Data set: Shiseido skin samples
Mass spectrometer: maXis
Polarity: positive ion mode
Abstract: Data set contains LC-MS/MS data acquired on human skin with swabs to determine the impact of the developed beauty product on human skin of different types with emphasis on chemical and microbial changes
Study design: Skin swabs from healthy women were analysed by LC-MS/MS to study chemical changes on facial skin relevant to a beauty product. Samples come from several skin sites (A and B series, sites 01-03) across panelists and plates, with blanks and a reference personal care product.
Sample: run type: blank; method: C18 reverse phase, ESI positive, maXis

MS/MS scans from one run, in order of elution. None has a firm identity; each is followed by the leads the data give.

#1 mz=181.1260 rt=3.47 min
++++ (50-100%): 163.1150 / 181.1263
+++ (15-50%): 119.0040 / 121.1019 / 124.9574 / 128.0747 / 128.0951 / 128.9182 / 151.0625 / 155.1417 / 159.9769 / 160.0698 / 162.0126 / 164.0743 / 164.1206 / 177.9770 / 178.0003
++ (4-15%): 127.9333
Tentative composition C8H21O2S+. A better scan would help confirm this. Some main peaks are unassigned, so the spectrum may be mixed.

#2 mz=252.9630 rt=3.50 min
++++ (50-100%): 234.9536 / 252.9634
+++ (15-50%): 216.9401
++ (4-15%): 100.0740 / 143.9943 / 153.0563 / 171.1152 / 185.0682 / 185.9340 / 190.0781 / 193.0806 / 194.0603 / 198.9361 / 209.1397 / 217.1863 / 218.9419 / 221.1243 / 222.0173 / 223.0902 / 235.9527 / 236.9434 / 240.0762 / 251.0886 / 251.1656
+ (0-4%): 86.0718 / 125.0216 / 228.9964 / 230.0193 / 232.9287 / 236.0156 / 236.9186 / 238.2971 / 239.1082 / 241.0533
Reads as inorganic or metal-containing ion. A better scan would help confirm this. Confidence 0.78.

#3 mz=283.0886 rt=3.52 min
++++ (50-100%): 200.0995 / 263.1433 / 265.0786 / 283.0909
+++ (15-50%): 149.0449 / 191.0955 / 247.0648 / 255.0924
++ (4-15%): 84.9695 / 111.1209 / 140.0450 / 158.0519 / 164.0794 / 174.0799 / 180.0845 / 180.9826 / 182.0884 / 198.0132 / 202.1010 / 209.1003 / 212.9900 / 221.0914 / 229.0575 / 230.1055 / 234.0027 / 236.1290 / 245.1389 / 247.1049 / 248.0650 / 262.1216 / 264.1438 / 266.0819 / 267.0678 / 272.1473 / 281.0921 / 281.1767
Neutral losses: H2O to 265.0786, CO to 255.0924.

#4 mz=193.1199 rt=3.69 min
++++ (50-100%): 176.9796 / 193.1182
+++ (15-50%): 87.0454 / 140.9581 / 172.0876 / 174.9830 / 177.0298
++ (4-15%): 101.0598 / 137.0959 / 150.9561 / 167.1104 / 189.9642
The ion is C10H18NaO2+. This ion alone may not settle the call. Some main peaks are unassigned, so the spectrum may be mixed.

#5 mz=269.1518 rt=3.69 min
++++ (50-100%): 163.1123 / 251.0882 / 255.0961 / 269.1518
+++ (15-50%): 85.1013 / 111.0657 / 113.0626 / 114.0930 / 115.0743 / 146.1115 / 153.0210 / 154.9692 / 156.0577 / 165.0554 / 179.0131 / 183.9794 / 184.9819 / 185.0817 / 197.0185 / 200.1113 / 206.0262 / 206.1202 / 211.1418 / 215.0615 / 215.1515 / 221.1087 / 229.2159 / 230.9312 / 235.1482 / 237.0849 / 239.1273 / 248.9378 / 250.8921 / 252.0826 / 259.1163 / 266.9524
By mass alone: 114.0930 C6H12NO+, 85.1013 C6H13+.

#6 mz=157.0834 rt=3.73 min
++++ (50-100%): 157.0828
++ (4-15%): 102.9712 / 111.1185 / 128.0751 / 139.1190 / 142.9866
Tentative composition C6H14NaO3+. A better scan would help confirm this.

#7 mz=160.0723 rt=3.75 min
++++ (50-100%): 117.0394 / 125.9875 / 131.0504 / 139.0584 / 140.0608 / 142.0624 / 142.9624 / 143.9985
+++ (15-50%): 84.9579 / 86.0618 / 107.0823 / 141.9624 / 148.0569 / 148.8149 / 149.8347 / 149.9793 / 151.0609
Neutral losses: H2O to 142.0624. By mass alone: 86.0618 C4H8NO+.

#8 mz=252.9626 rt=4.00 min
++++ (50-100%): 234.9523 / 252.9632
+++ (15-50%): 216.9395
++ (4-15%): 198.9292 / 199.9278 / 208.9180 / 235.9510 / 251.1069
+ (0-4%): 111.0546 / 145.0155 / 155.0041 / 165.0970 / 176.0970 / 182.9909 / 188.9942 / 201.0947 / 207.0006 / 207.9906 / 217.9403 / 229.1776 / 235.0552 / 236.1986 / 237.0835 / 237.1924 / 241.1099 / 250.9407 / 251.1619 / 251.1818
Reads as inorganic or metal-containing ion. Confidence 0.80.
